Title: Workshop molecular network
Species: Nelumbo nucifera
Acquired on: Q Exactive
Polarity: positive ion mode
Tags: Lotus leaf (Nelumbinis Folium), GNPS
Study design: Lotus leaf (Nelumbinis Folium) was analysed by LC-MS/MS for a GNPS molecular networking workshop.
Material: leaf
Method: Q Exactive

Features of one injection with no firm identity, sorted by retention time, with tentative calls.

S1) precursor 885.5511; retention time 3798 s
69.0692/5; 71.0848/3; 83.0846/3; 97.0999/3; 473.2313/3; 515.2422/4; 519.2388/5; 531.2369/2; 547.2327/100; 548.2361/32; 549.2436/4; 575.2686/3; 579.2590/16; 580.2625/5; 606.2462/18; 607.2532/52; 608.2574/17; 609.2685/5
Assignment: Ion formula probably C55H73N4O6+.

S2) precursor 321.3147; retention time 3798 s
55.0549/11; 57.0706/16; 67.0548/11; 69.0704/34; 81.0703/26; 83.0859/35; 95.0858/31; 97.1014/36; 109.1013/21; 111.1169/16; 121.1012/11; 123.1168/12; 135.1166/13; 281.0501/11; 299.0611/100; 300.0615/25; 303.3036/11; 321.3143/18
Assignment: Mass differences fit H2O to 303.3036. Fragments with one fitting formula: 135.1166 C10H15+, 123.1168 C9H15+, 121.1012 C9H13+, 111.1169 C8H15+, 109.1013 C8H13+, 97.1014 C7H13+, 95.0858 C7H11+, 83.0859 C6H11+, 81.0703 C6H9+, 69.0704 C5H9+, 67.0548 C5H7+.

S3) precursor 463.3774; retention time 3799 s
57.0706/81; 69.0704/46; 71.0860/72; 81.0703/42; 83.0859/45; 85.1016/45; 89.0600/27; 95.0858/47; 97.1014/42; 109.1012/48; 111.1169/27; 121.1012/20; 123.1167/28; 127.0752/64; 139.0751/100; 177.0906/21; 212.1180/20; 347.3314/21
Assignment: Ion C29H51O4+, likely [M+H]+ of C29H50O4; structure open.
Candidates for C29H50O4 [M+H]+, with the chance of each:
  CC1=C(CCC(C)(O)CCCC(C)CCCC(C)CCCC(C)C)C(=O)C2(C)OC2(C)C1=O (8%)
  CC1=C2CCC(C)(CCCC(C)CCCC(C)CCCC(C)C)OC23OC3(C)C(C)(O)C1=O (6%)
  CC1=C(C)C(=O)C2(CCC(C)(O)CCCC(C)CCCC(C)CCCC(C)C)OC2(C)C1=O (5%)
  Alpha-Tocospiro A, CC(=O)C1(O)C(C)=C(C)C(=O)C12CCC(C)(CCCC(C)CCCC(C)CCCC(C)C)O2 (4%)
  other (77%)
Assigned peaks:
  57.0706 C4H9+
  69.0704 C5H9+
  71.0860 C5H11+
  81.0703 C6H9+
  83.0859 C6H11+
  85.1016 C6H13+
  95.0858 C7H11+
  97.1014 C7H13+
  109.1012 C8H13+
  111.1169 C8H15+
  121.1012 C9H13+
  123.1167 C9H15+
  127.0752 C7H11O2+
  139.0751 C8H11O2+
  177.0906 C11H13O2+
  347.3314 C24H43O+

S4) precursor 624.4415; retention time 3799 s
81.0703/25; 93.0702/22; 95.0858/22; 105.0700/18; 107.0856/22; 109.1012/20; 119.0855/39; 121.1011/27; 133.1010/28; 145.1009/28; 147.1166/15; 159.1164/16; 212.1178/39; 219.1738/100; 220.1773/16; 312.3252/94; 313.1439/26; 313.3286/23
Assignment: Fragments with one fitting formula: 147.1166 C11H15+, 145.1009 C11H13+, 133.1010 C10H13+, 121.1011 C9H13+, 119.0855 C9H11+, 109.1012 C8H13+, 107.0856 C8H11+, 105.0700 C8H9+, 95.0858 C7H11+, 93.0702 C7H9+, 81.0703 C6H9+.

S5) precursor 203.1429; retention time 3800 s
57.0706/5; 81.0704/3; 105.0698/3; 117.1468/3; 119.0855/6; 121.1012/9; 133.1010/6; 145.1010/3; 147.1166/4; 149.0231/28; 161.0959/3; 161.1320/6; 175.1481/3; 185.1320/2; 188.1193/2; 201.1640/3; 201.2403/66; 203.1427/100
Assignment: Ion formula probably C14H19O+.

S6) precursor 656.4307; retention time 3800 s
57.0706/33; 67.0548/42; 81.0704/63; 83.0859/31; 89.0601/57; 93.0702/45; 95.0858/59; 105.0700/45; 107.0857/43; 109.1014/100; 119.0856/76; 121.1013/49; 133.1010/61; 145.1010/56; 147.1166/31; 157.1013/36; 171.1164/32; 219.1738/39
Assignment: Fragments with one fitting formula: 157.1013 C12H13+, 147.1166 C11H15+, 145.1010 C11H13+, 133.1010 C10H13+, 121.1013 C9H13+, 119.0856 C9H11+, 109.1014 C8H13+, 107.0857 C8H11+, 105.0700 C8H9+, 95.0858 C7H11+, 93.0702 C7H9+, 89.0601 C4H9O2+, 83.0859 C6H11+, 81.0704 C6H9+, 67.0548 C5H7+.

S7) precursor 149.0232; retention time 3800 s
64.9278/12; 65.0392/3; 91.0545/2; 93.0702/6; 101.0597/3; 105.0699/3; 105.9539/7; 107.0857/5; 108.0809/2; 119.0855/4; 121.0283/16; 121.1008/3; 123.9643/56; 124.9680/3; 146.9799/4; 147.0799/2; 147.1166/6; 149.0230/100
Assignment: Ion formula probably C8H5O3+.

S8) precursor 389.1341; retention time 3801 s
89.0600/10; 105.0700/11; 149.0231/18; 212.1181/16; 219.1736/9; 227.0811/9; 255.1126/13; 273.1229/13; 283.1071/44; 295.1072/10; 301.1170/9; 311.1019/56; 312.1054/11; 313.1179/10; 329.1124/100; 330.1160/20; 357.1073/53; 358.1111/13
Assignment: Ion C19H21N2O7+, likely [M+H]+ of C19H20N2O7; structure open.

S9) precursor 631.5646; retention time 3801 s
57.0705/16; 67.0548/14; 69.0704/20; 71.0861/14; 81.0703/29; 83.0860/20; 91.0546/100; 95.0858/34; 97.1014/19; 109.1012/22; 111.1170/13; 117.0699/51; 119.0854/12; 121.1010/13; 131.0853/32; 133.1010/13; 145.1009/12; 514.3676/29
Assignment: Tentative formulas, best first: C41H75O4+ (score 0.61, explains 90%). The first would be C41H74O4 as [M+H]+. Assuming C41H75O4+: peaks explained: 145.1009 C11H13+, 133.1010 C10H13+, 131.0853 C10H11+, 121.1010 C9H13+, 119.0854 C9H11+, 117.0699 C9H9+, 111.1170 C8H15+, 109.1012 C8H13+, 97.1014 C7H13+, 95.0858 C7H11+, 91.0546 C7H7+, 83.0860 C6H11+, 81.0703 C6H9+, 71.0861 C5H11+, 69.0704 C5H9+, 67.0548 C5H7+, 57.0705 C4H9+.

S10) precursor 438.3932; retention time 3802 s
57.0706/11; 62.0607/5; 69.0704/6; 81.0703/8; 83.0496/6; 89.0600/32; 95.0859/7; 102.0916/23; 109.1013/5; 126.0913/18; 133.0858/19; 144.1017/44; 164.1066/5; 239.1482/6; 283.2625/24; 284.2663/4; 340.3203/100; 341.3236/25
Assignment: Fragments with one fitting formula: 144.1017 C7H14NO2+, 133.0858 C6H13O3+, 126.0913 C7H12NO+, 102.0916 C5H12NO+, 95.0859 C7H11+, 89.0600 C4H9O2+, 83.0496 C5H7O+, 81.0703 C6H9+, 69.0704 C5H9+.

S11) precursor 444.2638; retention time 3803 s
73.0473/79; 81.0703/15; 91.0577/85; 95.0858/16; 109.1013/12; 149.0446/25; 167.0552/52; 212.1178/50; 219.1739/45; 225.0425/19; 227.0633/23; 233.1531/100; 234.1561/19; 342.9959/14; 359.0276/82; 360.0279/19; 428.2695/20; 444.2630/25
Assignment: Fragments with one fitting formula: 149.0446 C5H9O5+, 109.1013 C8H13+, 95.0858 C7H11+, 81.0703 C6H9+.

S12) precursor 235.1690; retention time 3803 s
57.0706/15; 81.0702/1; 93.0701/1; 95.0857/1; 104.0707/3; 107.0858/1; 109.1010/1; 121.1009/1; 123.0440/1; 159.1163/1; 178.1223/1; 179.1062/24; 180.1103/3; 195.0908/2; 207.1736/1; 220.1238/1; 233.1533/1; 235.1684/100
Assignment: Tentatively 3,5-Ditert-butyl-4-hydroxybenzaldehyde, CC(C)(C)c1cc(C=O)cc(C(C)(C)C)c1O or a related isomer (C15H22O2, [M+H]+).
Candidates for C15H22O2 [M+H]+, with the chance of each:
  3,5-Ditert-butyl-4-hydroxybenzaldehyde, CC(C)(C)c1cc(C=O)cc(C(C)(C)C)c1O (42%)
  3,5-Di-tert-butylsalicylaldehyde, CC(C)(C)c1cc(C=O)c(O)c(C(C)(C)C)c1 (6%)
  other (52%)
Assigned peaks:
  57.0706 C4H9+
  81.0702 C6H9+
  107.0858 C8H11+
  109.1010 C8H13+
  179.1062 C11H15O2+
  235.1684 precursor

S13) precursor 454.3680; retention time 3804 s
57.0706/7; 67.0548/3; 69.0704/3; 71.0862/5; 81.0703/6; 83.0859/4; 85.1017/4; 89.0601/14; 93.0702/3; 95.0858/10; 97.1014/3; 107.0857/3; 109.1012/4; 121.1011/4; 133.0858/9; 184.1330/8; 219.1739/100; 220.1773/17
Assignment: Ion formula probably C30H48NO2+.
Assigned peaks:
  57.0706 C4H9+
  71.0862 C5H11+
  81.0703 C6H9+
  95.0858 C7H11+
  109.1012 C8H13+
  121.1011 C9H13+
  184.1330 C10H18NO2+
  219.1739 C15H23O+

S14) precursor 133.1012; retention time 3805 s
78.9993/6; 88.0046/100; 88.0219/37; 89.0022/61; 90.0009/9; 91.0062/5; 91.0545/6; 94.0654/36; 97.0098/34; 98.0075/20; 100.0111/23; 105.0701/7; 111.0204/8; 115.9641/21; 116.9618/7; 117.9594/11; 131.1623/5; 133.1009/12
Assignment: Ion formula C10H13+; adduct and structure open. Possibly formed in the source. Much of the strong signal is not assigned to this ion.

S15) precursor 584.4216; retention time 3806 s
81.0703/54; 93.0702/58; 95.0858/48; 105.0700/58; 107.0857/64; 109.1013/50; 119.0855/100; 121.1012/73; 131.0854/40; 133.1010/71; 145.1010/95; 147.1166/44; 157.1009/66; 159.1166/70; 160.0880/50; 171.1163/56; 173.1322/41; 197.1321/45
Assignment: Fragments with one fitting formula: 173.1322 C13H17+, 159.1166 C12H15+, 157.1009 C12H13+, 147.1166 C11H15+, 145.1010 C11H13+, 133.1010 C10H13+, 131.0854 C10H11+, 121.1012 C9H13+, 119.0855 C9H11+, 109.1013 C8H13+, 107.0857 C8H11+, 105.0700 C8H9+, 95.0858 C7H11+, 93.0702 C7H9+, 81.0703 C6H9+.
